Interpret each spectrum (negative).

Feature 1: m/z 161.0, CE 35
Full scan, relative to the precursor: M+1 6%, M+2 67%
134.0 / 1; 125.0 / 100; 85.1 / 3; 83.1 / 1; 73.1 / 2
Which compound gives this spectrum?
The ion is C6H3Cl2O-. Possibly formed in the source. Retention time: 48.1 min.

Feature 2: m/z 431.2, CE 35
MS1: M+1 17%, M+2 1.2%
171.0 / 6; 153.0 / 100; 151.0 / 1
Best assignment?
Ion formula probably C21H36O7P-. This scan alone may not settle the call. Retention time: 48.1 min.

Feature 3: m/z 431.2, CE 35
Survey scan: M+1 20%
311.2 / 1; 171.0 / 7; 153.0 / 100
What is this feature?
Ion formula probably C21H36O7P-. This scan alone may not settle the call. Retention time: 48.1 min.

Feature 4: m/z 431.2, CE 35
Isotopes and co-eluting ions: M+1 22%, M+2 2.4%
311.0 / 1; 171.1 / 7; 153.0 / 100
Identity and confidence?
Ion formula probably C21H36O7P-. This scan alone may not settle the call. Retention time: 48.1 min.

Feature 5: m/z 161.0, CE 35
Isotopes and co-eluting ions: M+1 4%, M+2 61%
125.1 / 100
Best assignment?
Ion formula probably C6H3Cl2O-. Possibly formed in the source. Retention time: 48.2 min.

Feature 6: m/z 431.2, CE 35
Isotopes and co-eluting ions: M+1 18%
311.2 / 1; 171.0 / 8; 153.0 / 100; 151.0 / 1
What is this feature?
Tentatively the lipid LPA 18:3 (C21H37O7P, [M-H]-). This scan alone may not settle the call. Confidence 0.66. Retention time: 48.2 min.

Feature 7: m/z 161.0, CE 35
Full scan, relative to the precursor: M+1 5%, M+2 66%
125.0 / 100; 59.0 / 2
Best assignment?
The ion is C6H3Cl2O-. Possibly formed in the source. Retention time: 48.2 min.

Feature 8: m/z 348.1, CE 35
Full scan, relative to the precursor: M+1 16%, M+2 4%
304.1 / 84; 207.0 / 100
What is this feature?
[M-H]- of C16H19N3O4S; a weak lead is Ampicillin, CC1(C)SC2C(NC(=O)C(N)c3ccccc3)C(=O)N2C1C(=O)O or something close to it. This scan alone may not settle the call. Confidence 0.56. Retention time: 48.2 min.
Chance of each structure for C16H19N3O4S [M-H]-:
- Ampicillin, CC1(C)SC2C(NC(=O)C(N)c3ccccc3)C(=O)N2C1C(=O)O, p=0.56
- CC1(C)SC2CN(NC(=O)Cc3ccccc3)C(=O)N2C1C(=O)O, p=0.06
- Penicillin T, CC1(C)SC2C(NC(=O)Cc3ccc(N)cc3)C(=O)N2C1C(=O)O, p=0.06
- cephradine, CC1=C(C(=O)O)N2C(=O)C(NC(=O)C(N)C3=CCC=CC3)C2SC1, p=0.04
- something else, p=0.28

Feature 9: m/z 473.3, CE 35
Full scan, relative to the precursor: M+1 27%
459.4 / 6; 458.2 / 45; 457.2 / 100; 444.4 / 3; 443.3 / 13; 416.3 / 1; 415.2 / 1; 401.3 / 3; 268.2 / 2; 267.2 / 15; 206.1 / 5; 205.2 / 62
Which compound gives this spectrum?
The ion is C28H42O4P-. This scan alone may not settle the call. Retention time: 48.2 min.

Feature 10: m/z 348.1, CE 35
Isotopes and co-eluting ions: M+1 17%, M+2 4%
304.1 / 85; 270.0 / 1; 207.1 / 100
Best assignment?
Ion formula probably C16H18N3O4S-. This scan alone may not settle the call. Retention time: 48.2 min.

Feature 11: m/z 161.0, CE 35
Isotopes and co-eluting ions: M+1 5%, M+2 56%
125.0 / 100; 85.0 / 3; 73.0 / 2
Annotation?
Ion formula probably C6H3Cl2O-. Possibly formed in the source. Retention time: 48.2 min.

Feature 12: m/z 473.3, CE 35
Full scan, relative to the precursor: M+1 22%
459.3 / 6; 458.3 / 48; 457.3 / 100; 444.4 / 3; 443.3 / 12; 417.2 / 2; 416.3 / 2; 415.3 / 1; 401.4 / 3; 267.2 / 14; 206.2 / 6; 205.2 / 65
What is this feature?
The ion is C28H42O4P-. This scan alone may not settle the call. Retention time: 48.2 min.

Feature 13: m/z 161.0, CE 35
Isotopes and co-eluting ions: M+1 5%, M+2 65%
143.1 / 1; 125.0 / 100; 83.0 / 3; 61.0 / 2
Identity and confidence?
Ion formula probably C6H3Cl2O-. Possibly formed in the source. Retention time: 48.2 min.

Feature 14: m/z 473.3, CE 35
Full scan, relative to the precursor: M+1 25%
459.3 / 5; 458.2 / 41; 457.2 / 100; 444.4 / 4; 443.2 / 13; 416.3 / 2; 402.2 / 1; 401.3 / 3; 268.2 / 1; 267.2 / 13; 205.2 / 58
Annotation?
The ion is C28H42O4P-. This scan alone may not settle the call. Retention time: 48.2 min.

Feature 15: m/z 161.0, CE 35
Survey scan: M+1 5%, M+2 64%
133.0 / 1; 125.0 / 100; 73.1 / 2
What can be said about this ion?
Ion formula probably C6H3Cl2O-. Possibly formed in the source. Retention time: 48.3 min.

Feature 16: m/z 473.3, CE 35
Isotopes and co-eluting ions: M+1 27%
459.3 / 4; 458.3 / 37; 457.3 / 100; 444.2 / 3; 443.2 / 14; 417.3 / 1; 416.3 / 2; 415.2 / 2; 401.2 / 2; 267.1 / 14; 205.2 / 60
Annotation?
The ion is C28H42O4P-. This scan alone may not settle the call. Retention time: 48.3 min.

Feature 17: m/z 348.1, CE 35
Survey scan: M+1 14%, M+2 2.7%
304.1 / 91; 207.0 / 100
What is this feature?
Ion formula probably C16H18N3O4S-. This scan alone may not settle the call. Retention time: 48.3 min.

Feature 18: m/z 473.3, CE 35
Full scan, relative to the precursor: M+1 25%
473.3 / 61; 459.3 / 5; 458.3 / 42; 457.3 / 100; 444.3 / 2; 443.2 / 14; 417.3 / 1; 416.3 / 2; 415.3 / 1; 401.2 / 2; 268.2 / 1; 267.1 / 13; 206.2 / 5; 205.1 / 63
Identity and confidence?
The ion is C28H42O4P-. This scan alone may not settle the call. Retention time: 48.3 min.

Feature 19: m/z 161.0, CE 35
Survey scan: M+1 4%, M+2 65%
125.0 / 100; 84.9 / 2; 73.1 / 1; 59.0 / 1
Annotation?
Ion formula probably C6H3Cl2O-. Possibly formed in the source. Retention time: 48.4 min.

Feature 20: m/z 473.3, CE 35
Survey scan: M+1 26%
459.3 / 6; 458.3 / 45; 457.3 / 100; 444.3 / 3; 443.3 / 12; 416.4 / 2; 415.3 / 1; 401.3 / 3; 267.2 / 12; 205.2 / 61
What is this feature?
The ion is C28H42O4P-. This scan alone may not settle the call. Retention time: 48.4 min.

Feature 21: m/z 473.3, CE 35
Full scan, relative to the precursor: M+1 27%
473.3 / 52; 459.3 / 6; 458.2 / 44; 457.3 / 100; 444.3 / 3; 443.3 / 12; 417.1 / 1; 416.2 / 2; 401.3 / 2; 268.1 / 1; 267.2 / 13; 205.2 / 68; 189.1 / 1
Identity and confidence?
The ion is C28H42O4P-. This scan alone may not settle the call. Retention time: 48.4 min.

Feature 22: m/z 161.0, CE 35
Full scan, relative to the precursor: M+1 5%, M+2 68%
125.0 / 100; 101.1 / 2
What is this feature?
The ion is C6H3Cl2O-. Possibly formed in the source. Retention time: 48.4 min.

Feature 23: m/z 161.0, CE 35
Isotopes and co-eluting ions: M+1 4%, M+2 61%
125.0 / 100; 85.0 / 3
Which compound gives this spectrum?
The ion is C6H3Cl2O-. Possibly formed in the source. Retention time: 48.4 min.

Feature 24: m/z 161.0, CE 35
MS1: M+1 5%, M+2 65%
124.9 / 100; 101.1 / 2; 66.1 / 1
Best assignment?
Ion formula probably C6H3Cl2O-. Possibly formed in the source. Retention time: 48.5 min.

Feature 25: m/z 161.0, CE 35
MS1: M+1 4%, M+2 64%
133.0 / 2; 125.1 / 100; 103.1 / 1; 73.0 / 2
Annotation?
Ion formula probably C6H3Cl2O-. Possibly formed in the source. Retention time: 48.5 min.

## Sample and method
Listed for the study as a whole: Jatropha curcas, blank sample
Acquired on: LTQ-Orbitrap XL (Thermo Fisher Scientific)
Sample metadata: tissue: fruit; organism: Jatropha curcas; isolate: KDRI2022_SE15_JC0001
Title: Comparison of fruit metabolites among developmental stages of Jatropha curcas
